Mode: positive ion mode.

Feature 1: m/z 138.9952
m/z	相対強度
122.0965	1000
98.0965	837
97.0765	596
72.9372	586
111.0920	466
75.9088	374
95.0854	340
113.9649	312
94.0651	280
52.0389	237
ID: Probably not a sample metabolite as such: iron adduct ion, FeC4H7N2+. A better scan would help confirm this. (p = 0.87). Retention time: 594 s.

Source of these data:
Organism or sample type: Mus musculus
Mass spectrometer: Q Exactive
Preparation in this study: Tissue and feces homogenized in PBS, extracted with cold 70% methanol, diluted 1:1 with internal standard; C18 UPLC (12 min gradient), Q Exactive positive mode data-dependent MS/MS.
Material: kidney
Genotype: Baat knockout
Extract: 70% methanol
Study: BAAT knockout mouse metabolome
